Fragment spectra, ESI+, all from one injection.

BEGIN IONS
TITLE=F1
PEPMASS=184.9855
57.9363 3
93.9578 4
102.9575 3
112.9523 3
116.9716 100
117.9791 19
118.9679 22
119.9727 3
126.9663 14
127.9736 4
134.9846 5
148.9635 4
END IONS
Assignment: Reads as inorganic or metal-containing ion. Retention 11.4 min.

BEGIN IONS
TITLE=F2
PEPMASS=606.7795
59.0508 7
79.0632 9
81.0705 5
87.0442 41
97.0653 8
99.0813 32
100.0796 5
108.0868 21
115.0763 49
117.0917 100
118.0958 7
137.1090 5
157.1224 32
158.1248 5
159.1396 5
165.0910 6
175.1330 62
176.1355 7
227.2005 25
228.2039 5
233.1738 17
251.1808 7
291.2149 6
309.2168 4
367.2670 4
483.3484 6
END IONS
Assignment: Fragments with one fitting formula: 157.1224 C9H17O2+, 97.0653 C6H9O+, 87.0442 C4H7O2+. Formula: undetermined. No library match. Retention 10.7 min.

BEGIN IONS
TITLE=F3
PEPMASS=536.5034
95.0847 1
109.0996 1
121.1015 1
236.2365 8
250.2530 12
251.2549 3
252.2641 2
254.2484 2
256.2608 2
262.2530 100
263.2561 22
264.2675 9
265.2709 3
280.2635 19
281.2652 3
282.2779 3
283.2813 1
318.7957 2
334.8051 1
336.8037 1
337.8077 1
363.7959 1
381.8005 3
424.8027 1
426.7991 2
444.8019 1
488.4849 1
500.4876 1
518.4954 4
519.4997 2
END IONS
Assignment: Tentatively the lipid Cer 34:2;O2 (C34H65NO3, [M+H]+). Retention 10.4 min.
Annotated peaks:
- m/z 518.4954 C34H64NO2+ loss of H2O
- m/z 280.2635 C18H34NO+
- m/z 262.2530 C18H32N+
- m/z 250.2530 C17H32N+

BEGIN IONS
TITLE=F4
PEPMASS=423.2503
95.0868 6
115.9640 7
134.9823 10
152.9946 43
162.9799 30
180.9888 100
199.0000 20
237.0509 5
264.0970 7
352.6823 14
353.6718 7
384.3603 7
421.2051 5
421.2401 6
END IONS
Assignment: Tentative composition C20H40O7P+. Another ion of the same compound would help confirm this. Retention 11.4 min.

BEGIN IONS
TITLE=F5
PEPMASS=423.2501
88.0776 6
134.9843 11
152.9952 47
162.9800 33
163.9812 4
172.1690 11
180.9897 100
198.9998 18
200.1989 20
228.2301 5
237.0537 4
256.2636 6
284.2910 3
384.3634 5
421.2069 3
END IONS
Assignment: [M+H]+ of C20H39O7P; best candidate, uncertain: dibutyl 2-dibutoxyphosphorylbutanedioate, CCCCOC(=O)CC(C(=O)OCCCC)P(=O)(OCCCC)OCCCC. Retention 10.9 min.
Ranked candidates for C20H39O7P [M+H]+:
- dibutyl 2-dibutoxyphosphorylbutanedioate, CCCCOC(=O)CC(C(=O)OCCCC)P(=O)(OCCCC)OCCCC: 0.61
- not listed: 0.39
Annotated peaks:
- m/z 198.9998 C4H8O7P+
- m/z 180.9897 C4H6O6P+
- m/z 162.9800 C4H4O5P+
- m/z 152.9952 C3H6O5P+
- m/z 134.9843 C3H4O4P+

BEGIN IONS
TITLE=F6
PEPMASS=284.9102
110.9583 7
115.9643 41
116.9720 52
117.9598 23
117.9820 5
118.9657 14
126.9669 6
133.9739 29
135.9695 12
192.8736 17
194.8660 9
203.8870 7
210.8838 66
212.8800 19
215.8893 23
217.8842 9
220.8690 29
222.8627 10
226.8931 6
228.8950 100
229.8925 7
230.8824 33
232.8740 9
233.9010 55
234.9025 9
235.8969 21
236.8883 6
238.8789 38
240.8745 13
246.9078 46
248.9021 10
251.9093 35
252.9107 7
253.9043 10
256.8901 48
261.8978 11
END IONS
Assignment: Reads as inorganic or metal-containing ion. Retention 11.5 min.

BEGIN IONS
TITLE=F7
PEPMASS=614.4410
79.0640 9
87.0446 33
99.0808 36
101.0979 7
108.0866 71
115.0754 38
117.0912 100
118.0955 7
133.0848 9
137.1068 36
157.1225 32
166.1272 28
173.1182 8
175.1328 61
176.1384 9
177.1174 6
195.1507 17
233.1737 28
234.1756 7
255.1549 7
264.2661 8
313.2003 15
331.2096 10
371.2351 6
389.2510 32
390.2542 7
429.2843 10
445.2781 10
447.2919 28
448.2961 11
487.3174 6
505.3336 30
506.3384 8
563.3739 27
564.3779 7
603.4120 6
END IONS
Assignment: Fragments with one fitting formula: 157.1225 C9H17O2+, 117.0912 C6H13O2+, 115.0754 C6H11O2+, 99.0808 C6H11O+, 87.0446 C4H7O2+. Formula: undetermined. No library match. Retention 10.7 min.

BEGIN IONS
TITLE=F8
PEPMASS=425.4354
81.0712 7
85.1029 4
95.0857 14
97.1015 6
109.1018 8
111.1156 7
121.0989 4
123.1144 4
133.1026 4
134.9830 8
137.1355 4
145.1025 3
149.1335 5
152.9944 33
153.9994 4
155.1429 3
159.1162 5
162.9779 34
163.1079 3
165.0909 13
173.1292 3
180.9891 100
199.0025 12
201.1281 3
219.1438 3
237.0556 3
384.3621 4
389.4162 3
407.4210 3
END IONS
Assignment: Ion C28H57O2+, likely [M+H]+ of C28H56O2; structure open. Some main peaks are unassigned, so the spectrum may be mixed. Retention 10.4 min.

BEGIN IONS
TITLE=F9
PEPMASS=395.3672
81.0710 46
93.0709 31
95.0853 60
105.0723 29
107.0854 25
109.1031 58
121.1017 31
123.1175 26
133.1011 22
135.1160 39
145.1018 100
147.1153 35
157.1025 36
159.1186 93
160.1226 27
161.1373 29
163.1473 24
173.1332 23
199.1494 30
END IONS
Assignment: The ion is C29H47+. This scan alone may not settle the call. Retention 10.4 min.

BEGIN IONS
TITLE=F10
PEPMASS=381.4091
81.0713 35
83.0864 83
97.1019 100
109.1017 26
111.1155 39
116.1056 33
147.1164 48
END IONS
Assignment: Tentative composition C26H53O+. Retention 10.8 min.
Annotated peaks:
- m/z 109.1017 C8H13+
- m/z 97.1019 C7H13+
- m/z 83.0864 C6H11+

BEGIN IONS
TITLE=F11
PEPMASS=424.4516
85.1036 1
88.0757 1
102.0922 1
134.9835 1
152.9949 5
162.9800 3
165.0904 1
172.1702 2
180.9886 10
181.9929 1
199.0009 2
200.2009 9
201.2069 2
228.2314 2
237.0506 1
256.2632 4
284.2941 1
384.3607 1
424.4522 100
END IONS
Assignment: The ion is C28H58NO+. This scan alone may not settle the call. Retention 10.9 min.

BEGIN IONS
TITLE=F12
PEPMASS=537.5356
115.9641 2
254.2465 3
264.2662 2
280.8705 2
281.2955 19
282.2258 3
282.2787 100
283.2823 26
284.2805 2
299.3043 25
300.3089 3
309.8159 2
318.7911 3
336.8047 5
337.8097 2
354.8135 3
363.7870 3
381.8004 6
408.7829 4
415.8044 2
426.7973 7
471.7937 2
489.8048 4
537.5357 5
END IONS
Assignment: Tentatively N-[2-(hexadecanoylamino)ethyl]hexadecanamide, CCCCCCCCCCCCCCCC(=O)NCCNC(=O)CCCCCCCCCCCCCCC or a related isomer (C34H68N2O2, [M+H]+). Likely class: Fatty Acyls. Retention 11.3 min.
Ranked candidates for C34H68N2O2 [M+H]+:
- N-[2-(hexadecanoylamino)ethyl]hexadecanamide, CCCCCCCCCCCCCCCC(=O)NCCNC(=O)CCCCCCCCCCCCCCC: 0.66
- not listed: 0.34
Annotated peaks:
- m/z 537.5357 precursor
- m/z 282.2787 C18H36NO+
- m/z 281.2955 C18H37N2+

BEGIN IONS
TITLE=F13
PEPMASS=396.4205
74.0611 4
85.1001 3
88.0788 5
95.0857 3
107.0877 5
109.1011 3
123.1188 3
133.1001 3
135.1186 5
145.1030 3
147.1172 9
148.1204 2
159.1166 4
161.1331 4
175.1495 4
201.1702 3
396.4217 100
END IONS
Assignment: Tentative composition C26H54NO+. This scan alone may not settle the call. Retention 11.1 min.

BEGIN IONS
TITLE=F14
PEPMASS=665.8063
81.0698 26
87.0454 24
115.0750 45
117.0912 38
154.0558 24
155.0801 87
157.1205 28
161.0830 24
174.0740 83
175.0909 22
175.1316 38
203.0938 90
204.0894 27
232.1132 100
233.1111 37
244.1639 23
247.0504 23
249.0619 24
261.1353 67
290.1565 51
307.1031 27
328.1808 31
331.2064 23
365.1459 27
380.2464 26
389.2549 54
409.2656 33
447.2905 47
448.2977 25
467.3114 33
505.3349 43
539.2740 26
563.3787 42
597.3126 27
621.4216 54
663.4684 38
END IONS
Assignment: Fragments with one fitting formula: 117.0912 C6H13O2+, 115.0750 C6H11O2+, 81.0698 C6H9+. Formula: undetermined. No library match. Retention 11.2 min.

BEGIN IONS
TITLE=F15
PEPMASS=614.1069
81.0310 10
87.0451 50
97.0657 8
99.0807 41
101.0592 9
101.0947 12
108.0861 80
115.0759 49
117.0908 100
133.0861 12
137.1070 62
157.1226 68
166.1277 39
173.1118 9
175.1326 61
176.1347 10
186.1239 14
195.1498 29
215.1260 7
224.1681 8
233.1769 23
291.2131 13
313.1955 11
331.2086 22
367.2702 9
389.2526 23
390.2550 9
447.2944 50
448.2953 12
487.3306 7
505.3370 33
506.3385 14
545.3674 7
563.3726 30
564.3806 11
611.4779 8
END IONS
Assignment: Fragments with one fitting formula: 157.1226 C9H17O2+, 137.1070 C8H13N2+, 133.0861 C6H13O3+, 117.0908 C6H13O2+, 115.0759 C6H11O2+, 99.0807 C6H11O+. Formula: undetermined. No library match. Retention 10.7 min.

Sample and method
Organism: Homo sapiens
Mass spectrometer: maXis
Preparation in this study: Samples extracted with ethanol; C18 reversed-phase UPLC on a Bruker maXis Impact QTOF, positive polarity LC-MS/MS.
Method: C18 RP-UPLC maXis Impact positive mode
Material: feces
Clinical group: healthy late preterm infant
